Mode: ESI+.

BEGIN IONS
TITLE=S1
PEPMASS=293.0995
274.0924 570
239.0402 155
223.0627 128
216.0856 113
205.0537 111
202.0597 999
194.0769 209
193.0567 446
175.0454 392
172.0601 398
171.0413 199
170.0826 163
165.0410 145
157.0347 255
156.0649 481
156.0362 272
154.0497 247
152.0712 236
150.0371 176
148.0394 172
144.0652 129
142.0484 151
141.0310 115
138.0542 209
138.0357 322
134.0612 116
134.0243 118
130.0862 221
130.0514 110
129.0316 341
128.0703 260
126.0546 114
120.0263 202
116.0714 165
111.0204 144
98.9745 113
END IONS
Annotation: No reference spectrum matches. No confident formula. Small ions: 154.0497 C7H8NO3+, 144.0652 C6H10NO3+, 130.0862 C6H12NO2+, 128.0703 C6H10NO2+, 126.0546 C6H8NO2+. Retention 0.3 min.

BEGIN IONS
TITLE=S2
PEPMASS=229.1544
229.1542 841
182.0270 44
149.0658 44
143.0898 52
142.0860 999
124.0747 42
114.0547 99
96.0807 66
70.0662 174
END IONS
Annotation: Tentatively Tmap, CC(C(=O)N1CCCC1C(=O)[O-])[N+](C)(C)C (C11H21N2O3, [M]+). A better scan would help confirm this. Retention 0.4 min.
Peaks:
229.1542 precursor
142.0860 C7H12NO2+ loss of C4H9NO
124.0747 C7H10NO+
114.0547 C5H8NO2+
96.0807 C6H10N+
Candidates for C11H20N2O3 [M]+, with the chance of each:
Tmap, CC(C(=O)N1CCCC1C(=O)[O-])[N+](C)(C)C (0.60)
none of these (0.40)

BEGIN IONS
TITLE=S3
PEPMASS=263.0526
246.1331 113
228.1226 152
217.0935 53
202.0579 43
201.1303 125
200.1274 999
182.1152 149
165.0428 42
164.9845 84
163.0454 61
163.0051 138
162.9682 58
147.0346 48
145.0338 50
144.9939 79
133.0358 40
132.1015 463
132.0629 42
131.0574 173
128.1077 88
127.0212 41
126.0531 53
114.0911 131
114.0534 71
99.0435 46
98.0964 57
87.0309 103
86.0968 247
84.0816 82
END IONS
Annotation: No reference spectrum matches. No confident formula. Small ions: 114.0911 C6H12NO+, 86.0968 C5H12N+. Often a marker: 86.0968 (leucine or isoleucine immonium); isomers are possible. Retention 0.4 min.

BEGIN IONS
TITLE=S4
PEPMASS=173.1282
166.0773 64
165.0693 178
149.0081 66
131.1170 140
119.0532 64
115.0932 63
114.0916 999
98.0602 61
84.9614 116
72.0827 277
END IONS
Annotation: [M+H]+ of C8H16N2O2, probably N-(4-acetamidobutyl)acetamide, CC(=O)NCCCCNC(C)=O. Likely class: Carboxylic acids and derivatives. A better scan would help confirm this. Retention 0.4 min.
Peaks:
131.1170 C6H15N2O+ loss of C2H2O
114.0916 C6H12NO+ (piece *CCCCNC(C)=O)
98.0602 C5H8NO+ loss of C3H9NO
Candidates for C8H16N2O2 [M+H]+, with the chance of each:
N-(4-acetamidobutyl)acetamide, CC(=O)NCCCCNC(C)=O (0.73)
none of these (0.27)

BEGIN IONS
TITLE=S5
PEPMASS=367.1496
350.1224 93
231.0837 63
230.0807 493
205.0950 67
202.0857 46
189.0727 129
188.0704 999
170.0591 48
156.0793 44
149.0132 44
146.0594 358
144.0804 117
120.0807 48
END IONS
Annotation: [M+H]+ of C17H22N2O7; a weak lead is 1-beta-D-Glucopyranosyl-L-tryptophan, NC(Cc1cn(C2OC(CO)C(O)C(O)C2O)c2ccccc12)C(=O)O or something close to it. Retention 0.5 min.
Peaks:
350.1224 C17H20NO7+ loss of NH3
230.0807 C13H12NO3+
202.0857 C12H12NO2+
188.0704 C11H10NO2+
170.0591 C11H8NO+
146.0594 C9H8NO+
144.0804 C10H10N+
120.0807 C8H10N+
Candidates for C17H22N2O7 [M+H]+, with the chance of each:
Tryptophan 2-C-mannoside, NC(Cc1c(C2OC(CO)C(O)C(O)C2O)[nH]c2ccccc12)C(=O)O (0.29)
1-beta-D-Glucopyranosyl-L-tryptophan, NC(Cc1cn(C2OC(CO)C(O)C(O)C2O)c2ccccc12)C(=O)O (0.09)
NC(Cc1c[nH]c2ccccc12)C(=O)OC1C(O)OC(CO)C(O)C1O (0.04)
none of these (0.58)

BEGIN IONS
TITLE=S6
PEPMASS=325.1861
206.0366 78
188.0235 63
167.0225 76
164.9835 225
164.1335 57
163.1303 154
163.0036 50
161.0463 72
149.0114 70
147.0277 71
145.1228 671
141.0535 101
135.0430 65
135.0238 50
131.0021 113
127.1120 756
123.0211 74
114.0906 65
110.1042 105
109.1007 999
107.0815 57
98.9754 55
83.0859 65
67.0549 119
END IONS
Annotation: Ion C14H29O8+, likely [M+H]+ of C14H28O8; structure open. Another ion of the same compound would help confirm this. Retention 0.8 min.
Peaks:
147.0277 C5H7O5+
145.1228 C8H17O2+
141.0535 C7H9O3+
135.0430 C8H7O2+
127.1120 C8H15O+
109.1007 C8H13+
83.0859 C6H11+
67.0549 C5H7+

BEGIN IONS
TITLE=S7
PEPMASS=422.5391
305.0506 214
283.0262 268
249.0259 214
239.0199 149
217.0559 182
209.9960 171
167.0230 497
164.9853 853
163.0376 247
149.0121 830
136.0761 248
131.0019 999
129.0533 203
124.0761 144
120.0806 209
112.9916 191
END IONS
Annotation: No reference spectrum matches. No confident formula. Small ions: 136.0761 C8H10NO+, 124.0761 C7H10NO+, 120.0806 C8H10N+. Often a marker: 136.0761 (tyrosine immonium), 120.0806 (phenylalanine immonium); isomers are possible. Retention 0.9 min.

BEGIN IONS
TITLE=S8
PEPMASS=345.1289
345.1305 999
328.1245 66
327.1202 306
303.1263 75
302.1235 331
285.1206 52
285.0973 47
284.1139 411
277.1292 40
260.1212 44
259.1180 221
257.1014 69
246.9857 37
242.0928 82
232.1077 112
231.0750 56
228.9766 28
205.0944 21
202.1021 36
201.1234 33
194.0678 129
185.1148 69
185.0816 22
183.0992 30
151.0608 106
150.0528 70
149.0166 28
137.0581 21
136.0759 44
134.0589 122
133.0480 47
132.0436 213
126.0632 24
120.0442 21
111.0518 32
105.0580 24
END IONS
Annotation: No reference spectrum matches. No confident formula. Losses from the precursor: HNCO to 302.1235. Small ions: 136.0759 C8H10NO+. Retention 1.0 min.

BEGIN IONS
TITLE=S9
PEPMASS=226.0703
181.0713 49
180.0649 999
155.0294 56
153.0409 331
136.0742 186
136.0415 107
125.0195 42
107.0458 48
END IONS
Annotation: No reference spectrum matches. Formula candidates: C10H12NO5+, score 0.96. Top candidate: [M+H]+ of C10H11NO5. Losses from the precursor: CH2O2 to 180.0649. Retention 1.6 min.

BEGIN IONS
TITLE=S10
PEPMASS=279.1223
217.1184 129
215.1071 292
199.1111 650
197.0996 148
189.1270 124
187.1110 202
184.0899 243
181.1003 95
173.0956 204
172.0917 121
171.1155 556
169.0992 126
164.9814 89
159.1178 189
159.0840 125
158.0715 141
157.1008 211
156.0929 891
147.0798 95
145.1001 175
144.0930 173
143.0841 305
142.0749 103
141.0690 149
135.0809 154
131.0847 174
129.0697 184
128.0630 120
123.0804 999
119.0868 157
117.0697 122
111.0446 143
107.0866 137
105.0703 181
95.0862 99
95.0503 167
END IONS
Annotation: Ion C15H19O5+, likely [M+H]+ of C15H18O5; structure open. Retention 1.8 min.
Peaks:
215.1071 C14H15O2+ loss of CH2O2 + H2O
199.1111 C14H15O+ loss of CH4O4
189.1270 C13H17O+ loss of C2H2O4
187.1110 C13H15O+ loss of C2H4O4
181.1003 C14H13+ loss of CH6O5
173.0956 C12H13O+
171.1155 C13H15+
158.0715 C11H10O+•
157.1008 C12H13+
156.0929 C12H12+•
147.0798 C10H11O+
145.1001 C11H13+
144.0930 C11H12+•
141.0690 C11H9+
135.0809 C9H11O+
131.0847 C10H11+
129.0697 C10H9+
123.0804 C8H11O+
117.0697 C9H9+
111.0446 C6H7O2+
105.0703 C8H9+
95.0862 C7H11+

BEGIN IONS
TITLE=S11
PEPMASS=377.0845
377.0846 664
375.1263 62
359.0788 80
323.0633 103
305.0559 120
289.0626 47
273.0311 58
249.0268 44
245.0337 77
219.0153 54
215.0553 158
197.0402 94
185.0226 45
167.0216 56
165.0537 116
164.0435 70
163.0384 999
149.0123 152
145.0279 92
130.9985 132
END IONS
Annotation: Tentatively Chlorogenic Acid, O=C(C=Cc1ccc(O)c(O)c1)OC1CC(O)(C(=O)O)CC(O)C1O (C16H18O9, [M+Na]+). Retention 2.0 min.
Peaks:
377.0846 precursor
215.0553 C9H11O6+
165.0537 C9H9O3+
163.0384 C9H7O3+
145.0279 C9H5O2+
Candidates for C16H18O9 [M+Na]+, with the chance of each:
Chlorogenic Acid, O=C(C=Cc1ccc(O)c(O)c1)OC1CC(O)(C(=O)O)CC(O)C1O (0.67)
Cryptochlorogenic acid, O=C(C=Cc1ccc(O)c(O)c1)OC1C(O)CC(O)(C(=O)O)CC1O (0.15)
1-Caffeoylquinic acid, O=C(C=Cc1ccc(O)c(O)c1)OC1(C(=O)O)CC(O)C(O)C(O)C1 (0.03)
none of these (0.15)

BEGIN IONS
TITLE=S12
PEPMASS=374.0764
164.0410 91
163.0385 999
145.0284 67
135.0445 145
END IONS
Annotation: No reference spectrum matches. No confident formula. Retention 2.0 min.

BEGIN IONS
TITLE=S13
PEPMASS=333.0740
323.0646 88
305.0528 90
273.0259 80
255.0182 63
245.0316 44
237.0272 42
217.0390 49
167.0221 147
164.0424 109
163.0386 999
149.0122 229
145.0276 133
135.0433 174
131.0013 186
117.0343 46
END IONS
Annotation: Reads as calcium adduct ion (CaC8H22N2O7Cl+). Retention 2.0 min.

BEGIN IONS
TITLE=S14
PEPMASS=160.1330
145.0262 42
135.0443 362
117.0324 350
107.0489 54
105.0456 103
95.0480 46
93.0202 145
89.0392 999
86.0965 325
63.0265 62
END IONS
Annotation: Best ion formula, uncertain: C8H18NO2+. Some main peaks are unassigned, so the spectrum may be mixed. Retention 2.1 min.

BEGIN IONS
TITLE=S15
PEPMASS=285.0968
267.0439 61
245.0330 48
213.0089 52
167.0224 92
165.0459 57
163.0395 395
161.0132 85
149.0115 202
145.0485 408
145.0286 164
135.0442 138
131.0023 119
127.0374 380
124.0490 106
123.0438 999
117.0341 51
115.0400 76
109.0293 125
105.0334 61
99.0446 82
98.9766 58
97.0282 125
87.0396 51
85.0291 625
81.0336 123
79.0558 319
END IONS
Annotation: Best ion formula, uncertain: C13H17O7+. Another ion of the same compound would help confirm this. Retention 2.2 min.
Peaks:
163.0395 C9H7O3+
145.0485 C6H9O4+
145.0286 C9H5O2+
135.0442 C8H7O2+
123.0438 C7H7O2+
117.0341 C8H5O+
105.0334 C7H5O+
99.0446 C5H7O2+
97.0282 C5H5O2+
85.0291 C4H5O2+
81.0336 C5H5O+

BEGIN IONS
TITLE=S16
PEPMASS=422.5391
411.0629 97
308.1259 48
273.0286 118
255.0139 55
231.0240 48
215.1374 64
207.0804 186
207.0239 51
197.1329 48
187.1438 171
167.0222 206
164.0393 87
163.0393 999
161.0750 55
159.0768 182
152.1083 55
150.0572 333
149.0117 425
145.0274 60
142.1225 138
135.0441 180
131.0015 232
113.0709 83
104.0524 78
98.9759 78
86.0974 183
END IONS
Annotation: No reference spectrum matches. No confident formula. Small ions: 142.1225 C8H16NO+, 113.0709 C5H9N2O+. Retention 2.2 min.

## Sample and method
Species: Malus domestica
Acquired on: maXis
This injection: method: maXis Impact, C18, positive; material: apple cider; strain: Ribston Pippin; extract: methanol-water (4:1)
